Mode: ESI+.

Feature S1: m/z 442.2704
(116.0715, 68) C5H10NO2+,
(130.0516, 76) C5H8NO3+,
(185.1668, 230) C10H21N2O+,
(212.1050, 81),
(213.0883, 132) C9H13N2O4+,
(227.0952, 98) C12H11N4O+,
(230.1136, 999) C9H16N3O4+,
(231.1140, 172),
(233.0645, 76),
(244.1253, 209) C5H18N5O6+
Annotation: Likely formula C20H35N5O6 ([M+H]+, ion C20H36N5O6+). Confidence 0.79. Eluted at 1.7 min.
Structure candidates for C20H35N5O6 [M+H]+, most likely first: CCC(C)C(N)C(=O)NC(C(=O)N1CCCC1C(=O)NC(CC(N)=O)C(=O)O)C(C)C (in silico): 6%; CC(C)CC(N)C(=O)NC(C(=O)N1CCCC1C(=O)NC(CC(N)=O)C(=O)O)C(C)C (in silico): 4%; none of these: 90%

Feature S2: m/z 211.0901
(168.0678, 999),
(169.0710, 48),
(182.0835, 57),
(183.0920, 233) C12H11N2+ (loss of CO),
(184.0927, 40),
(196.0632, 332),
(211.0870, 977) precursor
Annotation: Likely Pyocyanin, C[n+]1c2ccccc2nc2c([O-])cccc21 (C13H10N2O, [M+H]+). Class: Diazanaphthalenes. Confidence 0.90. Eluted at 1.7 min.
Structure candidates for C13H10N2O [M+H]+, most likely first: Pyocyanin, C[n+]1c2ccccc2nc2c([O-])cccc21: 90%; none of these: 10%

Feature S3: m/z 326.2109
(70.0706, 110),
(86.1025, 121),
(98.0695, 68) C4H8N3+,
(116.0672, 93),
(167.0760, 74),
(167.1584, 87),
(183.1482, 106) C10H19N2O+,
(213.1212, 999) C10H17N2O3+,
(214.1154, 78),
(229.1460, 76)
Annotation: Likely formula C16H27N3O4 ([M+H]+, ion C16H28N3O4+). This scan alone may not settle the call. Confidence 0.75. Eluted at 1.7 min.
Structure candidates for C16H27N3O4 [M+H]+, most likely first: Ile-Pro-Pro, CCC(C)C(N)C(=O)N1CCCC1C(=O)N1CCCC1C(=O)O: 30%; Leu-Pro-Pro, CC(C)CC(N)C(=O)N1CCCC1C(=O)N1CCCC1C(=O)O: 29%; none of these: 41%

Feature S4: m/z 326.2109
(70.0678, 79),
(86.0952, 187) C5H12N+,
(116.0716, 262) C5H10NO2+,
(136.0804, 74),
(176.0248, 77),
(190.0790, 72),
(213.1228, 999) C10H17N2O3+,
(214.1282, 104),
(236.1458, 72),
(323.0888, 74)
Annotation: Best ion formula, uncertain: C16H28N3O4+. Confidence 0.56. Eluted at 1.8 min.
Structure candidates for C16H27N3O4 [M+H]+, most likely first: Ile-Pro-Pro, CCC(C)C(N)C(=O)N1CCCC1C(=O)N1CCCC1C(=O)O: 39%; Leu-Pro-Pro, CC(C)CC(N)C(=O)N1CCCC1C(=O)N1CCCC1C(=O)O: 11%; none of these: 50%

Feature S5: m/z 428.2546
(86.0945, 326) C5H12N+,
(119.0779, 98),
(147.0739, 219),
(157.1334, 180) C8H17N2O+,
(166.0478, 87),
(227.1006, 244),
(233.0607, 163) C16H9O2+,
(244.1303, 999) C10H18N3O4+,
(245.1271, 115) C9H17N4O4+,
(337.1593, 84)
Annotation: Likely formula C19H33N5O6 ([M+H]+, ion C19H34N5O6+). Class: Polypeptides. This scan alone may not settle the call. Confidence 0.85. Eluted at 1.8 min.
Structure candidates for C19H33N5O6 [M+H]+, most likely first: CCC(C)C(NC(=O)C(C)N)C(=O)N1CCCC1C(=O)NC(CCC(N)=O)C(=O)O (in silico): 11%; CC(C)CC(NC(=O)C(C)N)C(=O)N1CCCC1C(=O)NC(CCC(N)=O)C(=O)O (in silico): 7%; none of these: 82%

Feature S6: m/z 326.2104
(86.0946, 183) C5H12N+,
(116.0786, 68),
(126.0562, 64) C6H8NO2+,
(183.1481, 208) C10H19N2O+,
(208.1071, 70) C10H14N3O2+,
(211.1304, 68),
(213.1226, 999) C10H17N2O3+,
(215.1354, 107),
(244.2165, 62),
(322.1733, 70)
Annotation: Likely formula C16H27N3O4 ([M+H]+, ion C16H28N3O4+). This scan alone may not settle the call. Confidence 0.73. Eluted at 1.9 min.
Structure candidates for C16H27N3O4 [M+H]+, most likely first: Ile-Pro-Pro, CCC(C)C(N)C(=O)N1CCCC1C(=O)N1CCCC1C(=O)O: 26%; Leu-Pro-Pro, CC(C)CC(N)C(=O)N1CCCC1C(=O)N1CCCC1C(=O)O: 24%; none of these: 50%

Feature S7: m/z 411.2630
(70.0683, 84),
(116.0725, 121),
(143.1186, 121) C7H15N2O+,
(147.0790, 277),
(171.1500, 96) C9H19N2O+,
(213.1239, 999) C10H17N2O3+,
(214.1276, 348),
(227.1066, 149),
(234.0936, 84),
(244.1290, 650) C10H18N3O4+
Annotation: Tentatively CC(C)C(N)C(=O)NC(C(=O)N1CCCC1C(=O)N1CCCC1C(=O)O)C(C)C or a related isomer (C20H34N4O5, [M+H]+). This scan alone may not settle the call. Confidence 0.63. Eluted at 1.9 min.
Structure candidates for C20H34N4O5 [M+H]+, most likely first: CC(C)C(N)C(=O)NC(C(=O)N1CCCC1C(=O)N1CCCC1C(=O)O)C(C)C: 63%; none of these: 37%

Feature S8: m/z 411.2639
(70.0667, 110) C4H8N+,
(72.0863, 65),
(116.0700, 112) C5H10NO2+,
(171.1493, 87) C9H19N2O+,
(199.1462, 49),
(213.1229, 999) C10H17N2O3+,
(214.1281, 81),
(244.1286, 61) C10H18N3O4+
Annotation: Likely CC(C)C(N)C(=O)NC(C(=O)N1CCCC1C(=O)N1CCCC1C(=O)O)C(C)C or a close isomer (C20H34N4O5, [M+H]+). Class: Polypeptides. Confidence 0.73. Eluted at 1.9 min.
Structure candidates for C20H34N4O5 [M+H]+, most likely first: CC(C)C(N)C(=O)NC(C(=O)N1CCCC1C(=O)N1CCCC1C(=O)O)C(C)C: 73%; none of these: 27%

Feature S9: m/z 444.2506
(86.0978, 186) C5H12N+,
(130.0535, 227),
(147.0765, 565) C5H11N2O3+,
(173.1295, 244) C8H17N2O2+,
(185.1639, 166) C10H21N2O+,
(195.0856, 123),
(230.1133, 432) C9H16N3O4+,
(231.0992, 229),
(244.1300, 999) C10H18N3O4+,
(245.1329, 215)
Annotation: Likely formula C19H33N5O7 ([M+H]+, ion C19H34N5O7+). This scan alone may not settle the call. Confidence 0.76. Eluted at 1.9 min.
Structure candidates for C19H33N5O7 [M+H]+, most likely first: CC(C)C(NC(=O)C(N)C(C)O)C(=O)N1CCCC1C(=O)NC(CCC(N)=O)C(=O)O (in silico): 6%; CCC(C)C(NC(=O)C(N)CO)C(=O)N1CCCC1C(=O)NC(CCC(N)=O)C(=O)O (in silico): 4%; none of these: 90%

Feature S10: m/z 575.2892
(217.1368, 266),
(226.1198, 193) C10H16N3O3+,
(245.1239, 147) C9H17N4O4+,
(246.1287, 121) C18H16N+,
(314.1412, 167),
(331.1565, 310),
(332.1573, 129),
(428.2120, 999),
(429.2211, 137),
(575.2947, 161)
Annotation: Tentatively NC(=O)CCC(NC(=O)C1CCCN1C(=O)C1CCCN1C(=O)C(N)Cc1ccccc1)C(=O)NC(CO)C(=O)O or a related isomer (C27H38N6O8, [M+H]+). Class: Polypeptides. This scan alone may not settle the call. Confidence 0.63. Eluted at 1.9 min.
Structure candidates for C27H38N6O8 [M+H]+, most likely first: NC(=O)CCC(NC(=O)C1CCCN1C(=O)C1CCCN1C(=O)C(N)Cc1ccccc1)C(=O)NC(CO)C(=O)O: 63%; none of these: 37%

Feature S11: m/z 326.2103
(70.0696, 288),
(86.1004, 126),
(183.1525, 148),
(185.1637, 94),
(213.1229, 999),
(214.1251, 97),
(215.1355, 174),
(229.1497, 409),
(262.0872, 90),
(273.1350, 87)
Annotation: Best ion formula, uncertain: C16H28N3O4+. Some main peaks are unassigned, so the spectrum may be mixed. Eluted at 1.9 min.

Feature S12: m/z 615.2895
(129.1057, 87),
(150.0585, 93) C5H12NO2S+,
(209.0898, 180),
(229.1497, 234) C10H21N4S+,
(240.1285, 182),
(241.0742, 100),
(247.1095, 999),
(248.1138, 134),
(286.1360, 101),
(369.1735, 154)
Annotation: Best ion formula, uncertain: C26H43N6O9S+. This scan alone may not settle the call. Confidence 0.74. Eluted at 2.0 min.
Structure candidates for C26H42N6O9S [M+H]+, most likely first: CSCCC(NC(=O)C1CCCN1C(=O)C(CCC(=O)O)NC(=O)C(CCCCN)NC(=O)C1CCC(=O)N1)C(=O)O (in silico): 15%; none of these: 85%

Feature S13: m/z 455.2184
(70.0632, 182) C4H8N+,
(84.0450, 147) C4H6NO+,
(167.0824, 200) C8H11N2O2+,
(169.1312, 79),
(213.0833, 156) C4H13N4O6+,
(215.1385, 999) C10H19N2O3+,
(216.1461, 390),
(223.0697, 112),
(241.0727, 137),
(245.1090, 102)
Annotation: Likely formula C20H30N4O8 ([M+H]+, ion C20H31N4O8+). This scan alone may not settle the call. Confidence 0.83. Eluted at 2.0 min.
Structure candidates for C20H30N4O8 [M+H]+, most likely first: CC(C)C(NC(=O)C1CCCN1C(=O)C(CCC(=O)O)NC(=O)C1CCC(=O)N1)C(=O)O (in silico): 13%; none of these: 87%

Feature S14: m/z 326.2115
(70.0670, 209),
(72.0855, 81),
(86.0980, 193) C5H12N+,
(98.0613, 73) C5H8NO+,
(116.0712, 234) C5H10NO2+,
(183.1507, 174) C10H19N2O+,
(185.1606, 160),
(213.1230, 999) C10H17N2O3+,
(214.1290, 102),
(229.1538, 150) C11H21N2O3+ (loss of C5H7NO)
Annotation: Tentatively Ile-Pro-Pro, CCC(C)C(N)C(=O)N1CCCC1C(=O)N1CCCC1C(=O)O or a related isomer (C16H27N3O4, [M+H]+). Class: Polypeptides. Confidence 0.51. Eluted at 2.0 min.
Structure candidates for C16H27N3O4 [M+H]+, most likely first: Ile-Pro-Pro, CCC(C)C(N)C(=O)N1CCCC1C(=O)N1CCCC1C(=O)O: 32%; Leu-Pro-Pro, CC(C)CC(N)C(=O)N1CCCC1C(=O)N1CCCC1C(=O)O: 26%; none of these: 42%

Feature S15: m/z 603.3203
(136.0789, 60),
(147.0772, 82) C5H11N2O3+,
(169.1342, 111) C9H17N2O+,
(197.1269, 138),
(233.1277, 96) C13H17N2O2+,
(244.1293, 999) C10H18N3O4+,
(245.1309, 101),
(360.1910, 62),
(407.1878, 89),
(504.2473, 58) C24H34N5O7+ (loss of C5H9NO)
Annotation: Likely CC(C)C(N)C(=O)N1CCCC1C(=O)NC(Cc1ccc(O)cc1)C(=O)N1CCCC1C(=O)NC(CCC(N)=O)C(=O)O or a close isomer (C29H42N6O8, [M+H]+). Class: Polypeptides. Confidence 0.76. Eluted at 2.1 min.
Structure candidates for C29H42N6O8 [M+H]+, most likely first: CC(C)C(N)C(=O)N1CCCC1C(=O)NC(Cc1ccc(O)cc1)C(=O)N1CCCC1C(=O)NC(CCC(N)=O)C(=O)O: 76%; none of these: 24%

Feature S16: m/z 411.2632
(70.0584, 88),
(72.0802, 55) C4H10N+,
(116.0717, 153) C5H10NO2+,
(169.1342, 92) C9H17N2O+,
(171.1490, 177) C9H19N2O+,
(182.0966, 55) C13H12N+,
(213.1251, 999),
(214.1241, 190) C14H16NO+,
(215.1417, 79),
(246.1127, 56)
Annotation: Best ion formula, uncertain: C20H35N4O5+. Confidence 0.58. Eluted at 2.1 min.
Structure candidates for C20H34N4O5 [M+H]+, most likely first: CC(C)C(N)C(=O)NC(C(=O)N1CCCC1C(=O)N1CCCC1C(=O)O)C(C)C: 39%; none of these: 61%

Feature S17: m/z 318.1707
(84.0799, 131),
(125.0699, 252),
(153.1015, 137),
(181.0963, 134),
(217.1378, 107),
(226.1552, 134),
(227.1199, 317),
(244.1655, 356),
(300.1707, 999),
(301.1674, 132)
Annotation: Best ion formula, uncertain: C18H24NO4+. This scan alone may not settle the call. Some main peaks are unassigned, so the spectrum may be mixed. Eluted at 2.1 min.

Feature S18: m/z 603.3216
(147.0786, 111),
(169.1338, 118) C9H17N2O+,
(197.1277, 147) C10H17N2O2+,
(227.1050, 75),
(233.1264, 58),
(244.1297, 999) C10H18N3O4+,
(245.1291, 111) C14H17N2O2+,
(360.1907, 61),
(407.1894, 107),
(603.3129, 56) precursor
Annotation: Likely CC(C)C(N)C(=O)N1CCCC1C(=O)NC(Cc1ccc(O)cc1)C(=O)N1CCCC1C(=O)NC(CCC(N)=O)C(=O)O or a close isomer (C29H42N6O8, [M+H]+). Class: Polypeptides. Confidence 0.77. Eluted at 2.1 min.
Structure candidates for C29H42N6O8 [M+H]+, most likely first: CC(C)C(N)C(=O)N1CCCC1C(=O)NC(Cc1ccc(O)cc1)C(=O)N1CCCC1C(=O)NC(CCC(N)=O)C(=O)O: 77%; none of these: 23%

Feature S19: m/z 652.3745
(181.0963, 68) C9H13N2O2+,
(208.1068, 114) C10H14N3O2+,
(217.1177, 197),
(226.1185, 71) C10H16N3O3+,
(276.1702, 73) C15H22N3O2+,
(314.1723, 999),
(315.1731, 207),
(322.1790, 105),
(339.2017, 175),
(634.3586, 93) C30H48N7O8+ (loss of H2O)
Annotation: Likely formula C30H49N7O9 ([M+H]+, ion C30H50N7O9+). Class: Polypeptides. Confidence 0.89. Eluted at 2.1 min.
Structure candidates for C30H49N7O9 [M+H]+, most likely first: CC(C)CC(NC(=O)C1CCCN1C(=O)C(N)CCC(N)=O)C(=O)N1CCCC1C(=O)N1CCCC1C(=O)NC(C(=O)O)C(C)O (in silico): 13%; none of these: 87%

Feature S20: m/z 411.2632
(70.0653, 142) C4H8N+,
(98.0948, 70) C6H12N+,
(110.0724, 130) C5H8N3+,
(116.0723, 105) C5H10NO2+,
(120.0816, 102) C8H10N+,
(171.1459, 193),
(183.1656, 71),
(213.1249, 999),
(214.1206, 60),
(244.1294, 70) C10H18N3O4+
Annotation: Tentatively CC(C)C(N)C(=O)NC(C(=O)N1CCCC1C(=O)N1CCCC1C(=O)O)C(C)C or a related isomer (C20H34N4O5, [M+H]+). Class: Polypeptides. This scan alone may not settle the call. Confidence 0.60. Eluted at 2.1 min.
Structure candidates for C20H34N4O5 [M+H]+, most likely first: CC(C)C(N)C(=O)NC(C(=O)N1CCCC1C(=O)N1CCCC1C(=O)O)C(C)C: 60%; none of these: 40%

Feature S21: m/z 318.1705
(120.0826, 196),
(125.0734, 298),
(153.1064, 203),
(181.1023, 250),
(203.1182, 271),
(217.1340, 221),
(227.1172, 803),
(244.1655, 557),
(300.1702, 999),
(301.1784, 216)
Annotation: Best ion formula, uncertain: C18H24NO4+. This scan alone may not settle the call. Some main peaks are unassigned, so the spectrum may be mixed. Eluted at 2.1 min.

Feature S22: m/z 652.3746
(181.0959, 102) C9H13N2O2+,
(208.1099, 261),
(217.1170, 422),
(314.1721, 999),
(315.1744, 255),
(321.1904, 103),
(322.1801, 130),
(339.2032, 235),
(427.2481, 93),
(634.3474, 195)
Annotation: Likely formula C30H49N7O9 ([M+H]+, ion C30H50N7O9+). Class: Polypeptides. Confidence 0.84. Eluted at 2.1 min.
Structure candidates for C30H49N7O9 [M+H]+, most likely first: CC(C)CC(NC(=O)C1CCCN1C(=O)C(N)CCC(N)=O)C(=O)N1CCCC1C(=O)N1CCCC1C(=O)NC(C(=O)O)C(C)O (in silico): 13%; none of these: 87%

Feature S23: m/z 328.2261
(70.0680, 291),
(86.0945, 71) C5H12N+,
(180.1160, 139),
(183.1450, 278),
(208.1068, 103),
(213.1266, 150) C15H17O+,
(215.1417, 476) C15H19O+,
(229.1553, 999) C11H21N2O3+ (loss of C5H9NO),
(230.1560, 155),
(276.1732, 86) C15H22N3O2+ (loss of CH8O2)
Annotation: Tentatively Ile-Pro-Val, CCC(C)C(N)C(=O)N1CCCC1C(=O)NC(C(=O)O)C(C)C or a related isomer (C16H29N3O4, [M+H]+). Class: Carboxylic acids and derivatives. Confidence 0.52. Eluted at 2.1 min.
Structure candidates for C16H29N3O4 [M+H]+, most likely first: Diprotin B, CC(C)CC(NC(=O)C1CCCN1C(=O)C(N)C(C)C)C(=O)O: 30%; CCC(C)C(NC(=O)C1CCCN1C(=O)C(N)C(C)C)C(=O)O: 30%; Ile-Pro-Val, CCC(C)C(N)C(=O)N1CCCC1C(=O)NC(C(=O)O)C(C)C: 6%; none of these: 34%

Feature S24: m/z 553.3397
(147.0764, 237) C5H11N2O3+,
(183.1507, 209) C10H19N2O+,
(196.0608, 88),
(211.1423, 412),
(212.1034, 222) C9H14N3O3+,
(227.1034, 104),
(244.1295, 999) C10H18N3O4+,
(245.1306, 117),
(310.2118, 94),
(327.1631, 95)
Annotation: Tentatively CC(C)CC(N)C(=O)N1CCCC1C(=O)NC(C(=O)N1CCCC1C(=O)NC(CCC(N)=O)C(=O)O)C(C)C or a related isomer (C26H44N6O7, [M+H]+). Confidence 0.50. Eluted at 2.1 min.
Structure candidates for C26H44N6O7 [M+H]+, most likely first: CC(C)CC(N)C(=O)N1CCCC1C(=O)NC(C(=O)N1CCCC1C(=O)NC(CCC(N)=O)C(=O)O)C(C)C: 50%; CCC(C)C(N)C(=O)N1CCCC1C(=O)NC(C(=O)N1CCCC1C(=O)NC(CCC(N)=O)C(=O)O)C(C)C (in silico): 7%; none of these: 43%

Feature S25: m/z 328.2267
(70.0661, 233) C4H8N+,
(166.0643, 78) C12H8N+,
(180.1104, 149),
(183.1454, 219),
(190.0352, 103),
(208.1032, 105),
(213.1233, 229) C10H17N2O3+,
(215.1392, 770) C10H19N2O3+,
(229.1570, 999),
(230.1535, 215) C15H20NO+ (loss of CH10N2O3)
Annotation: Best ion formula, uncertain: C16H30N3O4+. This scan alone may not settle the call. Confidence 0.83. Eluted at 2.2 min.
Structure candidates for C16H29N3O4 [M+H]+, most likely first: Ile-Pro-Val, CCC(C)C(N)C(=O)N1CCCC1C(=O)NC(C(=O)O)C(C)C: 21%; Leu-Pro-Val, CC(C)CC(N)C(=O)N1CCCC1C(=O)NC(C(=O)O)C(C)C: 5%; CCC(C)C(NC(=O)C1CCCN1C(=O)C(N)C(C)C)C(=O)O: 5%; none of these: 69%

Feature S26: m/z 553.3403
(147.0762, 156) C5H11N2O3+,
(183.1485, 270) C10H19N2O+,
(211.1442, 257) C11H19N2O2+,
(227.1021, 83),
(229.1535, 42) C11H21N2O3+,
(244.1297, 999) C10H18N3O4+,
(245.1331, 117),
(246.1296, 37),
(310.2149, 51),
(343.1981, 35)
Annotation: Tentatively CC(C)CC(N)C(=O)N1CCCC1C(=O)NC(C(=O)N1CCCC1C(=O)NC(CCC(N)=O)C(=O)O)C(C)C or a related isomer (C26H44N6O7, [M+H]+). Confidence 0.50. Eluted at 2.2 min.
Structure candidates for C26H44N6O7 [M+H]+, most likely first: CC(C)CC(N)C(=O)N1CCCC1C(=O)NC(C(=O)N1CCCC1C(=O)NC(CCC(N)=O)C(=O)O)C(C)C: 50%; CCC(C)C(N)C(=O)N1CCCC1C(=O)NC(C(=O)N1CCCC1C(=O)NC(CCC(N)=O)C(=O)O)C(C)C (in silico): 4%; none of these: 46%

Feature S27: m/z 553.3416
(130.0527, 38),
(147.0771, 145) C5H11N2O3+,
(183.1477, 168),
(197.1280, 32),
(211.1439, 249) C11H19N2O2+,
(227.1037, 60),
(244.1304, 999),
(245.1317, 96),
(310.2122, 53) C16H28N3O3+,
(343.1955, 35)
Annotation: Tentatively CC(C)CC(N)C(=O)N1CCCC1C(=O)NC(C(=O)N1CCCC1C(=O)NC(CCC(N)=O)C(=O)O)C(C)C or a related isomer (C26H44N6O7, [M+H]+). Confidence 0.54. Eluted at 2.2 min.
Structure candidates for C26H44N6O7 [M+H]+, most likely first: CC(C)CC(N)C(=O)N1CCCC1C(=O)NC(C(=O)N1CCCC1C(=O)NC(CCC(N)=O)C(=O)O)C(C)C: 54%; CCC(C)C(N)C(=O)N1CCCC1C(=O)NC(C(=O)N1CCCC1C(=O)NC(CCC(N)=O)C(=O)O)C(C)C (in silico): 7%; none of these: 39%

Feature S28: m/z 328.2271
(70.0679, 198),
(86.1013, 90),
(180.1075, 73),
(183.1540, 113),
(184.1503, 100),
(208.1069, 67),
(209.1089, 65),
(215.1376, 999) C10H19N2O3+,
(229.1558, 894) C11H21N2O3+ (loss of C5H9NO),
(230.1531, 174) C15H20NO+ (loss of CH10N2O3)
Annotation: Best ion formula, uncertain: C16H30N3O4+. This scan alone may not settle the call. Confidence 0.80. Eluted at 2.2 min.
Structure candidates for C16H29N3O4 [M+H]+, most likely first: Diprotin B, CC(C)CC(NC(=O)C1CCCN1C(=O)C(N)C(C)C)C(=O)O: 14%; CCC(C)C(NC(=O)C1CCCN1C(=O)C(N)C(C)C)C(=O)O: 14%; Ile-Pro-Val, CCC(C)C(N)C(=O)N1CCCC1C(=O)NC(C(=O)O)C(C)C: 7%; none of these: 65%

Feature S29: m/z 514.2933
(155.0808, 225) C7H11N2O2+,
(169.1325, 234) C9H17N2O+,
(187.0730, 192) C7H11N2O4+,
(197.1296, 265) C10H17N2O2+,
(243.1339, 384) C11H19N2O4+,
(284.1247, 979) C12H18N3O5+,
(302.1359, 237) C12H20N3O6+,
(383.1922, 181),
(415.2189, 999) C18H31N4O7+ (loss of C5H9NO),
(416.2221, 243)
Annotation: Likely formula C23H39N5O8 ([M+H]+, ion C23H40N5O8+). This scan alone may not settle the call. Confidence 0.80. Eluted at 2.2 min.

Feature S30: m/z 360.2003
(70.0722, 136),
(86.0984, 109),
(120.0815, 122) C8H10N+,
(174.0851, 75),
(201.1202, 140),
(229.1545, 999) C11H21N2O3+,
(230.1573, 121),
(231.1573, 80),
(263.1435, 153) C11H23N2O3S+ (loss of C5H7NO),
(331.9361, 96)
Annotation: Best ion formula, uncertain: C16H30N3O4S+. This scan alone may not settle the call. Confidence 0.65. Eluted at 2.2 min.
Structure candidates for C16H29N3O4S [M+H]+, most likely first: Met-Pro-Ile, CCC(C)C(NC(=O)C1CCCN1C(=O)C(N)CCSC)C(=O)O: 11%; Met-Pro-Leu, CSCCC(N)C(=O)N1CCCC1C(=O)NC(CC(C)C)C(=O)O: 6%; CSCCC(N)C(=O)N1CCC(C(=O)NC(C(=O)O)C(C)C)CC1: 5%; none of these: 78%

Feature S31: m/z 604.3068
(136.0777, 421),
(169.1344, 687) C9H17N2O+,
(197.1274, 498) C10H17N2O2+,
(227.1037, 827) C10H15N2O4+,
(233.1290, 733) C13H17N2O2+,
(261.1237, 999) C14H17N2O3+,
(326.1711, 771),
(360.1924, 400),
(441.2320, 201),
(489.2346, 469) C24H33N4O7+
Annotation: Likely beta-casochemotide-1, CC(C)C(NC(=O)C1CCCN1C(=O)C(N)Cc1ccc(O)cc1)C(=O)NC(CCC(=O)O)C(=O)N1CCCC1C(=O)O or a close isomer (C29H41N5O9, [M+H]+). Class: Polypeptides. Confidence 0.74. Eluted at 2.3 min.
Structure candidates for C29H41N5O9 [M+H]+, most likely first: beta-casochemotide-1, CC(C)C(NC(=O)C1CCCN1C(=O)C(N)Cc1ccc(O)cc1)C(=O)NC(CCC(=O)O)C(=O)N1CCCC1C(=O)O: 74%; none of these: 26%

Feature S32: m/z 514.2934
(155.0821, 432) C7H11N2O2+,
(197.1285, 340) C10H17N2O2+,
(229.1559, 196),
(243.1333, 372) C11H19N2O4+,
(256.1274, 243),
(284.1238, 999) C12H18N3O5+,
(302.1310, 227),
(383.1957, 227),
(415.2162, 708) C18H31N4O7+ (loss of C5H9NO),
(416.2206, 220)
Annotation: Likely formula C23H39N5O8 ([M+H]+, ion C23H40N5O8+). This scan alone may not settle the call. Confidence 0.74. Eluted at 2.3 min.

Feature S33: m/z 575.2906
(70.0685, 146),
(120.0811, 198) C8H10N+,
(217.1332, 781) C13H17N2O+,
(226.1181, 339) C10H16N3O3+,
(234.1078, 103) C8H16N3O5+,
(245.1291, 594) C14H17N2O2+,
(314.1382, 151),
(331.1624, 524),
(428.2134, 999),
(429.2183, 179)
Annotation: Best ion formula, uncertain: C27H39N6O8+. This scan alone may not settle the call. Confidence 0.71. Eluted at 2.3 min.
Structure candidates for C27H38N6O8 [M+H]+, most likely first: NC(=O)CCC(NC(=O)C1CCCN1C(=O)C1CCCN1C(=O)C(N)Cc1ccccc1)C(=O)NC(CO)C(=O)O: 48%; none of these: 52%

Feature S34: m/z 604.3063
(136.0742, 404),
(169.1329, 518) C9H17N2O+,
(197.1281, 548) C10H17N2O2+,
(227.1032, 808) C10H15N2O4+,
(233.1270, 638),
(261.1222, 999),
(326.1714, 857),
(360.1927, 382),
(441.2332, 317),
(489.2364, 583) C24H33N4O7+
Annotation: Likely beta-casochemotide-1, CC(C)C(NC(=O)C1CCCN1C(=O)C(N)Cc1ccc(O)cc1)C(=O)NC(CCC(=O)O)C(=O)N1CCCC1C(=O)O or a close isomer (C29H41N5O9, [M+H]+). Class: Polypeptides. Confidence 0.73. Eluted at 2.3 min.
Structure candidates for C29H41N5O9 [M+H]+, most likely first: beta-casochemotide-1, CC(C)C(NC(=O)C1CCCN1C(=O)C(N)Cc1ccc(O)cc1)C(=O)NC(CCC(=O)O)C(=O)N1CCCC1C(=O)O: 73%; none of these: 27%

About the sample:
Source: Pseudomonas aeruginosa
MS platform: microTOF LC
Strain: PA14
Extract: ethyl acetate/methanol
Genotype: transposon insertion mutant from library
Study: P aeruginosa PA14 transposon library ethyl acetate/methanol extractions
